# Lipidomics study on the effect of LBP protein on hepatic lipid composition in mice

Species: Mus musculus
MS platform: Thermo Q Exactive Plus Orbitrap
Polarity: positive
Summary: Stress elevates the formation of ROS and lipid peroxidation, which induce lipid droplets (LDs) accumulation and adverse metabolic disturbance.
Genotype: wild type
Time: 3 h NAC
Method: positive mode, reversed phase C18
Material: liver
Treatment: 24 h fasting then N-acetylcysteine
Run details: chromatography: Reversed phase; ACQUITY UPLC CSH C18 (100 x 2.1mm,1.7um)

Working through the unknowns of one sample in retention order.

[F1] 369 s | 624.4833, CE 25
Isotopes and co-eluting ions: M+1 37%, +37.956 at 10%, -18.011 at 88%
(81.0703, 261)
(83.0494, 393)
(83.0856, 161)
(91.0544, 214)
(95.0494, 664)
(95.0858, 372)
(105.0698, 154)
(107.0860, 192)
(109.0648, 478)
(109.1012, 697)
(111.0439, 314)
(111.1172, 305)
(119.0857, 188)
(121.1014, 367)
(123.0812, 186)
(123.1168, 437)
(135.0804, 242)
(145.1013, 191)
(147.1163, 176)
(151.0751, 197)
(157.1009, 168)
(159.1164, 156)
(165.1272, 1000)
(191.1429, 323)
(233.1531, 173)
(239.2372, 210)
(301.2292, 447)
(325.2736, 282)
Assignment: Candidate ion formulas, none certain: C36H66NO7+ (score 0.88, explains 94%). Under C36H66NO7+: assigned ions: 325.2736 C20H37O3+, 239.2372 C16H31O+, 233.1531 C15H21O2+, 191.1429 C13H19O+, 165.1272 C11H17O+, 159.1164 C12H15+, 157.1009 C12H13+, 151.0751 C9H11O2+, 147.1163 C11H15+, 145.1013 C11H13+, 135.0804 C9H11O+, 123.1168 C9H15+, 123.0812 C8H11O+, 121.1014 C9H13+, 119.0857 C9H11+, 111.1172 C8H15+, 111.0439 C6H7O2+, 109.1012 C8H13+, 109.0648 C7H9O+, 107.0860 C8H11+, 105.0698 C8H9+, 95.0858 C7H11+, 95.0494 C6H7O+, 91.0544 C7H7+, 83.0856 C6H11+, 83.0494 C5H7O+, 81.0703 C6H9+. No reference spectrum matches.

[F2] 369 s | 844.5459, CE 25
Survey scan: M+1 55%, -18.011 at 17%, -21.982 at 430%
(86.0969, 107) [C5H12N+]
(146.9816, 62) [C2H5NaO4P+]
(184.0731, 266)
(661.4795, 1000)
(785.4719, 379) [C43H71NaO9P+ (loss of C3H9N)]
(844.5441, 169) [C46H80NNaO9P+ precursor]
Assignment: Likely the lipid PC 38:6;O (C46H80NO9P, [M+Na]+).

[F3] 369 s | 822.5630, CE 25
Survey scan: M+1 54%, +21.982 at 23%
(86.0968, 43) [C5H12N+]
(184.0729, 1000) [C5H15NO4P+]
(822.5635, 70) [C46H81NO9P+ precursor]
Assignment: Ion C46H81NO9P+, likely [M+H]+ of C46H80NO9P; structure open.

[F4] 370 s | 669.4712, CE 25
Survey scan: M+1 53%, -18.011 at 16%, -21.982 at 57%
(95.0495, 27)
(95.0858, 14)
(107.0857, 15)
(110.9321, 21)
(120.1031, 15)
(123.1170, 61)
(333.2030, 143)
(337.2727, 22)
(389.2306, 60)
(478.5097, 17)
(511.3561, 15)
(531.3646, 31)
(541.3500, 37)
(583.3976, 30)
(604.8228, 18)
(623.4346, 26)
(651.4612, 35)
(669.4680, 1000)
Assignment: Mass differences fit H2O to 651.4612. By mass alone: 123.1170 C9H15+, 107.0857 C8H11+, 95.0858 C7H11+, 95.0495 C6H7O+. No confident formula. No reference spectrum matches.

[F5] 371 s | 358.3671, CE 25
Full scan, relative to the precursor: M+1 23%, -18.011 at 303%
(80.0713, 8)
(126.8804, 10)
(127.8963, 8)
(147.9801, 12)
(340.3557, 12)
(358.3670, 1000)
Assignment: Ion formula probably C22H48NO2+.

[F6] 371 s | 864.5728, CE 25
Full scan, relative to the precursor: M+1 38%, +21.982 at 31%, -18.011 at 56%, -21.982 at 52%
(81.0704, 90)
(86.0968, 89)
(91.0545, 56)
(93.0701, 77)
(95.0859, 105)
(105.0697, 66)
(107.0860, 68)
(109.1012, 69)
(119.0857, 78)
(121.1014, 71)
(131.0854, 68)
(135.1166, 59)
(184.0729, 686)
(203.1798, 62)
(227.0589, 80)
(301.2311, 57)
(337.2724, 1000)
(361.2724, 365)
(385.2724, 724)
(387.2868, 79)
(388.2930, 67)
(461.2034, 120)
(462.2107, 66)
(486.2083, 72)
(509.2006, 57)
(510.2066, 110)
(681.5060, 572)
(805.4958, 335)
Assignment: By mass alone: 135.1166 C10H15+, 131.0854 C10H11+, 121.1014 C9H13+, 119.0857 C9H11+, 109.1012 C8H13+, 107.0860 C8H11+, 105.0697 C8H9+, 95.0859 C7H11+, 93.0701 C7H9+, 91.0545 C7H7+, 86.0968 C5H12N+, 81.0704 C6H9+. No confident formula. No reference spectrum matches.

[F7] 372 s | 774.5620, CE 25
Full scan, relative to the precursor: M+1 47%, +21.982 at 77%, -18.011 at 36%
(86.0969, 54) [C5H12N+]
(146.9814, 45)
(184.0730, 1000) [C5H15NO4P+]
(591.4341, 68)
(715.4326, 34)
(774.5662, 67) [C42H81NO9P+ precursor]
Assignment: Ion C42H81NO9P+, likely [M+H]+ of C42H80NO9P; structure open. Class: Glycerophospholipids.

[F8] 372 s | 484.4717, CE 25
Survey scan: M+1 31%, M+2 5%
(121.1123, 13)
(200.2005, 329) [C12H26NO+]
(218.2109, 14)
(228.2314, 21)
(283.2621, 14)
(311.2935, 249)
(484.4713, 1000) [C30H62NO3+ precursor]
Assignment: Ion formula probably C30H62NO3+. A better scan would help confirm this.

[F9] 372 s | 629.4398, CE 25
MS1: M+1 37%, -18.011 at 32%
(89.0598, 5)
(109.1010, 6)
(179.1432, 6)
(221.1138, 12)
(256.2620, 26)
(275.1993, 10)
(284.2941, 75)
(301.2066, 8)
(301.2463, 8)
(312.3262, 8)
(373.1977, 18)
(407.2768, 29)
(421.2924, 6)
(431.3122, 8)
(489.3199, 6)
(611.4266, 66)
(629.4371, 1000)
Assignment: By mass alone: 109.1010 C8H13+, 89.0598 C4H9O2+. No confident formula. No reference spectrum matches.

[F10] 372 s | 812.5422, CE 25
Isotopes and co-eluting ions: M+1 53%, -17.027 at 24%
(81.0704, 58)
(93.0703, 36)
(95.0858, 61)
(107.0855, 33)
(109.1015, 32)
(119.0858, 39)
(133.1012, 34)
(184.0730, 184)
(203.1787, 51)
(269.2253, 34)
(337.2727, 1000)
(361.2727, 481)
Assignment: Ion formula C44H79NO10P+; adduct and structure open.

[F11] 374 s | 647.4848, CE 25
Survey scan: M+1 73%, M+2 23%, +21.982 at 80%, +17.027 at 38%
(81.0704, 15) [C6H9+]
(95.0858, 14) [C7H11+]
(109.1016, 19) [C8H13+]
(161.8655, 12)
(301.2065, 15)
(301.2463, 16)
(313.2757, 21) [C19H37O3+]
(335.2188, 130) [C18H32NaO4+]
(335.2611, 11)
(339.2890, 16)
(391.2454, 78) [C21H36NaO5+]
(596.5234, 11)
(647.4871, 1000) [C37H68NaO7+ precursor]
Assignment: Ion C37H68NaO7+, likely [M+Na]+ of C37H68O7; structure open.

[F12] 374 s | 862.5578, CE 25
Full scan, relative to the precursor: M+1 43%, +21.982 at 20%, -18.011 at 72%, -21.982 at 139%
(81.0704, 252) [C6H9+]
(91.0550, 149) [C7H7+]
(93.0702, 174) [C7H9+]
(95.0859, 201) [C7H11+]
(102.1275, 117) [C6H16N+]
(105.0694, 112) [C8H9+]
(107.0856, 156) [C8H11+]
(109.1008, 131) [C8H13+]
(121.1013, 127) [C9H13+]
(133.0995, 139)
(146.9808, 123) [C3HNO6+•]
(147.1165, 122) [C11H15+]
(184.0729, 768) [C5H15NO4P+]
(301.2334, 327)
(312.1472, 117)
(359.2588, 186) [C23H35O3+]
(361.2730, 732) [C23H37O3+]
(363.2884, 374)
(385.2705, 285) [C18H42O6P+]
(387.2873, 1000)
(389.3037, 448)
(442.2922, 132) [C20H45NO7P+]
(679.4961, 451) [C43H67O6+ (loss of C5H14NO4P)]
(732.5362, 396) [C43H75NO6P+ (loss of C5H6O4)]
(749.6129, 101)
(803.4617, 421)
(844.5876, 319)
(862.5484, 354)
Assignment: Ion formula C48H81NO10P+; adduct and structure open.

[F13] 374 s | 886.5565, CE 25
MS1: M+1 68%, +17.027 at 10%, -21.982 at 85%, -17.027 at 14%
(79.0546, 81) [C6H7+]
(81.0702, 101) [C6H9+]
(91.0546, 86) [C7H7+]
(93.0701, 101) [C7H9+]
(95.0859, 67) [C7H11+]
(105.0698, 70) [C8H9+]
(107.0856, 60) [C8H11+]
(109.1014, 41) [C8H13+]
(117.0697, 40)
(119.0853, 73) [C9H11+]
(121.1010, 52) [C9H13+]
(131.0853, 65) [C10H11+]
(133.1013, 63) [C10H13+]
(135.1161, 35)
(145.1013, 51) [C11H13+]
(159.1166, 37)
(171.1163, 31)
(184.0732, 47) [C5H15NO4P+]
(341.3036, 37)
(342.3087, 35)
(385.2729, 961)
(387.2881, 1000)
(626.5208, 64)
Assignment: Ion formula C50H81NO10P+; adduct and structure open. Class: Glycerophospholipids.

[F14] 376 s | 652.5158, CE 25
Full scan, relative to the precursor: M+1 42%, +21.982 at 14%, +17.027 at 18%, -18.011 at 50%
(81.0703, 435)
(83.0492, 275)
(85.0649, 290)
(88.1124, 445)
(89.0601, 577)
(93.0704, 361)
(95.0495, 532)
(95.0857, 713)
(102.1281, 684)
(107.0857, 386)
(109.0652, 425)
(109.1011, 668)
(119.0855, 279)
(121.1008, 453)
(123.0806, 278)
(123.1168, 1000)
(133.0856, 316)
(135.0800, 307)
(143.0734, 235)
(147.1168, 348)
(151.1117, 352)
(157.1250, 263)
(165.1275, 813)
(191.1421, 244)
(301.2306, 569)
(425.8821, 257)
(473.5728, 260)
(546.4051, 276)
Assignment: By mass alone: 147.1168 C11H15+, 123.1168 C9H15+, 123.0806 C8H11O+, 121.1008 C9H13+, 119.0855 C9H11+, 109.1011 C8H13+, 109.0652 C7H9O+, 107.0857 C8H11+, 102.1281 C6H16N+, 95.0857 C7H11+, 95.0495 C6H7O+, 93.0704 C7H9+, 89.0601 C4H9O2+, 88.1124 C5H14N+, 85.0649 C5H9O+, 83.0492 C5H7O+, 81.0703 C6H9+. Commonly read as 89.0601 (polyethylene glycol unit), though other structures fit. No confident formula. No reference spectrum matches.

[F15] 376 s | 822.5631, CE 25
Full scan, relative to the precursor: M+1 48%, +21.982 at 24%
(86.0968, 44) [C5H12N+]
(184.0729, 1000) [C5H15NO4P+]
(804.5522, 59) [C46H79NO8P+ (loss of H2O)]
Assignment: Ion C46H81NO9P+, likely [M+H]+ of C46H80NO9P; structure open.

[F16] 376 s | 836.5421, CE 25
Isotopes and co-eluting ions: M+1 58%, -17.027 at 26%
(79.0547, 39)
(81.0703, 100) [C6H9+]
(83.0862, 31)
(86.0968, 56)
(91.0547, 56) [C7H7+]
(93.0701, 61) [C7H9+]
(95.0860, 102) [C7H11+]
(105.0702, 42) [C8H9+]
(107.0859, 47) [C8H11+]
(109.1018, 54) [C8H13+]
(119.0857, 48) [C9H11+]
(121.1014, 58) [C9H13+]
(131.0856, 37)
(145.1003, 33)
(146.9813, 30)
(147.1171, 31)
(159.1165, 38)
(161.1329, 32)
(184.0730, 529) [C5H15NO4P+]
(203.1803, 34)
(269.2258, 37)
(337.2727, 1000)
(361.2733, 339) [C23H37O3+]
(385.2730, 631)
(651.5281, 34)
(653.4611, 84)
(777.4523, 143)
(783.4793, 31)
Assignment: Ion formula C46H79NO10P+; adduct and structure open.

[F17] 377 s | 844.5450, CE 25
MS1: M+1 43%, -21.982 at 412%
(86.0968, 126) [C5H12N+]
(146.9817, 41) [C2H5NaO4P+]
(184.0731, 207)
(661.4796, 1000)
(785.4716, 652) [C43H71NaO9P+ (loss of C3H9N)]
(844.5436, 227) [C46H80NNaO9P+ precursor]
Assignment: Likely the lipid PC 38:6;O (C46H80NO9P, [M+Na]+).

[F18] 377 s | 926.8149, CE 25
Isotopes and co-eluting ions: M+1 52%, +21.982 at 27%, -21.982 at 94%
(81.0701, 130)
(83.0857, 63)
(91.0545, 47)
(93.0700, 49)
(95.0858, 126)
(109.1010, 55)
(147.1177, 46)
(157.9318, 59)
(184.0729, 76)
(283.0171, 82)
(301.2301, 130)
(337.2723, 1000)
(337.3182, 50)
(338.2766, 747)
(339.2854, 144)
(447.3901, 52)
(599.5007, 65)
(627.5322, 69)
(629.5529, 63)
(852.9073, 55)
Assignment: Ion formula probably C59H108NO6+. This spectrum alone may not be enough to confirm it.

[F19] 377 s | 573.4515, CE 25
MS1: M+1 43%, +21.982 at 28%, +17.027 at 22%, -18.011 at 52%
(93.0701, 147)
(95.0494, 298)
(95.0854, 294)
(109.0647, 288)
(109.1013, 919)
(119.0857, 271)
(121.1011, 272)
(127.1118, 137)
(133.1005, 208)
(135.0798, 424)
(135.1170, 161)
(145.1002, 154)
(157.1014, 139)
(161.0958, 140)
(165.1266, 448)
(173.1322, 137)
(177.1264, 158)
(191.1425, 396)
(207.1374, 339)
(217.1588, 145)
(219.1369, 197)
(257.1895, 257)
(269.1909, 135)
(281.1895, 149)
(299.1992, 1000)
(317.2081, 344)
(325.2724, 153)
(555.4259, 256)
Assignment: By mass alone: 173.1322 C13H17+, 157.1014 C12H13+, 135.1170 C10H15+, 121.1011 C9H13+, 119.0857 C9H11+, 109.1013 C8H13+, 95.0854 C7H11+, 95.0494 C6H7O+, 93.0701 C7H9+. No confident formula. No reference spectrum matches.
